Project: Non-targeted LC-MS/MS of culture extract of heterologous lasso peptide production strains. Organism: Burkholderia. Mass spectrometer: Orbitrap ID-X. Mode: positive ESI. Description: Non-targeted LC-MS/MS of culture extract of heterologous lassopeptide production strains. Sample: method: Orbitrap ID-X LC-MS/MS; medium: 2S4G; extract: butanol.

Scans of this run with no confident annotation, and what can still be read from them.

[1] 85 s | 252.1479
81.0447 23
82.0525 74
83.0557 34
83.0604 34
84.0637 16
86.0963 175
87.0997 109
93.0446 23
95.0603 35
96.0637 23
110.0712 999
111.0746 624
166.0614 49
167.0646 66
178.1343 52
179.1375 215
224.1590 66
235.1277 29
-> Small ions: 110.0712 C5H8N3+, 86.0963 C5H12N+. Possible markers: 110.0712 (histidine immonium), 86.0963 (leucine or isoleucine immonium).

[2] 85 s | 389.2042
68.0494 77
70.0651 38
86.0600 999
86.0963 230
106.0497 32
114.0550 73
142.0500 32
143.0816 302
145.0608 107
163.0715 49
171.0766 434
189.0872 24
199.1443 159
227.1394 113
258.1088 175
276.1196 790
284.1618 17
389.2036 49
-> Tentative composition C16H29N4O7+.
Annotated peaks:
68.0494 = C4H6N+
86.0600 = C4H8NO+
86.0963 = C5H12N+
114.0550 = C5H8NO2+
143.0816 = C6H11N2O2+
145.0608 = C5H9N2O3+
163.0715 = C5H11N2O4+
171.0766 = C7H11N2O3+
199.1443 = C10H19N2O2+
227.1394 = C11H19N2O3+
258.1088 = C10H16N3O5+
276.1196 = C10H18N3O6+
389.2036 = C16H29N4O7+ precursor

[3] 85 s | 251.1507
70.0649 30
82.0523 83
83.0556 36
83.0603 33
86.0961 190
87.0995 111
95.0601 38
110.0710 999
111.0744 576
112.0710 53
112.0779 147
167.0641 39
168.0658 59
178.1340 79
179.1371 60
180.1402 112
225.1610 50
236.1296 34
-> Tentative composition C12H19N4O2+.
Annotated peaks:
86.0961 = C5H12N+
110.0710 = C5H8N3+
178.1340 = C10H16N3+ loss of C2H3NO2

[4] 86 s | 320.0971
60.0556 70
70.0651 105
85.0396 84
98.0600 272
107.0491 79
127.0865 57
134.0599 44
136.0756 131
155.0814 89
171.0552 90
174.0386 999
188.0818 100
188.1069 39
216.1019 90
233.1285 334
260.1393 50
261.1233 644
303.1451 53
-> Losses from the precursor: C6H10O4 to 174.0386. Small ions: 155.0814 C7H11N2O2+, 127.0865 C6H11N2O+, 107.0491 C7H7O+, 98.0600 C5H8NO+, 85.0396 C3H5N2O+, 70.0651 C4H8N+.

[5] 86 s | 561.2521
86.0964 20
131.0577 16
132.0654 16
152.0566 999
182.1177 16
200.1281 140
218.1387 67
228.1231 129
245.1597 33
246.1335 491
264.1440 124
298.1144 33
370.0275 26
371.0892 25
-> Tentative composition C22H37N6O11+. This ion alone may not settle the call.
Annotated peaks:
152.0566 = C5H6N5O+
200.1281 = C10H18NO3+
218.1387 = C10H20NO4+
228.1231 = C11H18NO4+
246.1335 = C11H20NO5+
264.1440 = C11H22NO6+

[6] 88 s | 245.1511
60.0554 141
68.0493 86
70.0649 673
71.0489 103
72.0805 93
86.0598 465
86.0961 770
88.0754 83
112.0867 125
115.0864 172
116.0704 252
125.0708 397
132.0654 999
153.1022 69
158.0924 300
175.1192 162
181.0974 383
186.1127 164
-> Tentative composition C11H21N2O4+. Likely class: Carboxylic acids and derivatives.
Annotated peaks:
68.0493 = C4H6N+
70.0649 = C4H8N+
71.0489 = C4H7O+
72.0805 = C4H10N+
86.0598 = C4H8NO+
86.0961 = C5H12N+
88.0754 = C4H10NO+
115.0864 = C5H11N2O+
116.0704 = C5H10NO2+
125.0708 = C6H9N2O+
132.0654 = C5H10NO3+
153.1022 = C8H13N2O+ loss of C3H8O3
181.0974 = C9H13N2O2+ loss of C2H8O2
186.1127 = C9H16NO3+ loss of C2H5NO
Structure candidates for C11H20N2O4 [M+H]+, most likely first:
CC(C)CC(N)C(=O)N1CC(O)CC1C(=O)O, p=20%
isoleucyl-hydroxyproline, CCC(C)C(N)C(=O)N1CC(O)CC1C(=O)O, p=8%
Hydroxyprolyl-Isoleucine, CCC(C)C(NC(=O)C1CC(O)CN1)C(=O)O, p=7%
hydroxyprolyl-l-leucine, CC(C)CC(NC(=O)C1CC(O)CN1)C(=O)O, p=4%
none of these, p=61%

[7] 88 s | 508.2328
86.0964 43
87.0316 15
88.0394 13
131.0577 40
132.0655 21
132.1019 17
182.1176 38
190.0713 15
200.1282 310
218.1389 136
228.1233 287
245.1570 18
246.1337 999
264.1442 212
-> Formula candidates: C29H34NO7+ 0.68; C21H38N3O9S+ 0.14. Assuming C29H34NO7+: main product ions: 264.1442 C11H22NO6+, 246.1337 C11H20NO5+, 228.1233 C11H18NO4+, 218.1389 C10H20NO4+, 200.1282 C10H18NO3+, 86.0964 C5H12N+.

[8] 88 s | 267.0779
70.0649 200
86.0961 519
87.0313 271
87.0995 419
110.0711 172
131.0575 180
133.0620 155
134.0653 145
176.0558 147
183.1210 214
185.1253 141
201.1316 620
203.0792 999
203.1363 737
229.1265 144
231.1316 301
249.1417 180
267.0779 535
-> Tentative composition C10H16N2NaO3S+. This ion alone may not settle the call.

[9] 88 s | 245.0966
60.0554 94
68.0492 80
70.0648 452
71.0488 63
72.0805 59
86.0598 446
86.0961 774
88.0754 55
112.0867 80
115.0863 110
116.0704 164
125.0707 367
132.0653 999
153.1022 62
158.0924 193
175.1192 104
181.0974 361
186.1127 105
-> C10H17N2O3S+; most likely C10H16N2O3S as [M+H]+. No structure assigned.
Annotated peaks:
68.0492 = C4H6N+
70.0648 = C4H8N+
71.0488 = C4H7O+
72.0805 = C4H10N+
86.0598 = C4H8NO+
86.0961 = C5H12N+
88.0754 = C4H10NO+
115.0863 = C5H11N2O+
116.0704 = C5H10NO2+
125.0707 = C6H9N2O+
132.0653 = C5H10NO3+
153.1022 = C8H13N2O+ loss of C2H4O2S
181.0974 = C9H13N2O2+ loss of CH4OS
186.1127 = C9H16NO3+ loss of CHNS

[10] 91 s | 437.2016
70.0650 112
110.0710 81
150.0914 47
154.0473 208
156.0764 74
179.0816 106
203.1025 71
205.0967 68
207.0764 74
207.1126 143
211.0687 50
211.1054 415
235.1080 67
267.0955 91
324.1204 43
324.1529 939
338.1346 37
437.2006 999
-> Small ions: 156.0764 C6H10N3O2+, 150.0914 C9H12NO+, 110.0710 C5H8N3+, 70.0650 C4H8N+. Formula candidates: C18H30N4NaO7+ 0.10.

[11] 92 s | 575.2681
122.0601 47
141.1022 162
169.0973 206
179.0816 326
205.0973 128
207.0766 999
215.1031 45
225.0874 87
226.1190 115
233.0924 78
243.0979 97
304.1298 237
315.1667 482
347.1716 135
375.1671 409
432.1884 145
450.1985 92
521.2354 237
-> Losses from the precursor: 3 H2O to 521.2354. Small ions: 169.0973 C8H13N2O2+, 141.1022 C7H13N2O+.

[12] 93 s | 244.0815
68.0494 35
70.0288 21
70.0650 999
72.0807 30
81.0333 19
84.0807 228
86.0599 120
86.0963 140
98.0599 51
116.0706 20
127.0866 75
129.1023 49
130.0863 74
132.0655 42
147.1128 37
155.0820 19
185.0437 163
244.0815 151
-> Tentative composition C10H14NO6+. This ion alone may not settle the call.
Annotated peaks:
70.0650 = C4H8N+
84.0807 = C5H10N+
86.0599 = C4H8NO+
98.0599 = C5H8NO+
130.0863 = C6H12NO2+
132.0655 = C5H10NO3+
185.0437 = C8H9O5+ loss of C2H5NO
244.0815 = C10H14NO6+ precursor

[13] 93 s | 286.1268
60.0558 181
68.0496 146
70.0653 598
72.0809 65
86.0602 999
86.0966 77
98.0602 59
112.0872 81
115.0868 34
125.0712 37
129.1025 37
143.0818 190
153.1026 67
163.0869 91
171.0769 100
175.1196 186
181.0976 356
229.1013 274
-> The ion is C11H21NNaO6+. A better scan would help confirm this.
Annotated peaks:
68.0496 = C4H6N+
70.0653 = C4H8N+
72.0809 = C4H10N+
86.0602 = C4H8NO+
86.0966 = C5H12N+
98.0602 = C5H8NO+

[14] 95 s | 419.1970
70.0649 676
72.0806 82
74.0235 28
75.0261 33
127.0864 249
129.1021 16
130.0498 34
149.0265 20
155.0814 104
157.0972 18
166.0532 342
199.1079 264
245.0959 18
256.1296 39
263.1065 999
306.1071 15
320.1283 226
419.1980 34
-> Formula candidates: C25H27N2O4+ 0.76. The first would be C25H26N2O4 as [M+H]+. Assuming C25H27N2O4+: fragments: 320.1283 C20H18NO3+, 263.1065 C18H15O2+, 199.1079 C9H15N2O3+, 155.0814 C7H11N2O2+, 127.0864 C6H11N2O+, 72.0806 C4H10N+, 70.0649 C4H8N+.

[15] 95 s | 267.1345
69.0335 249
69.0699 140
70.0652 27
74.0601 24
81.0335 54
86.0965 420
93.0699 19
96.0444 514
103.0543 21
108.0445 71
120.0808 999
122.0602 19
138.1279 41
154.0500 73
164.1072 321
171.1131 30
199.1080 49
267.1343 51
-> Tentative composition C13H19N2O4+. The call may need more than this one scan.
Annotated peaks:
69.0335 = C4H5O+
69.0699 = C5H9+
81.0335 = C5H5O+
86.0965 = C5H12N+
96.0444 = C5H6NO+
108.0445 = C6H6NO+
120.0808 = C8H10N+
138.1279 = C9H16N+
154.0500 = C7H8NO3+
164.1072 = C10H14NO+
199.1080 = C9H15N2O3+ loss of C4H4O
267.1343 = C13H19N2O4+ precursor
Structure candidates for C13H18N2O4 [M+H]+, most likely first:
COC(=O)C(Cc1ccc(O)cc1)NC(=O)C(C)N, p=25%
none of these, p=75%
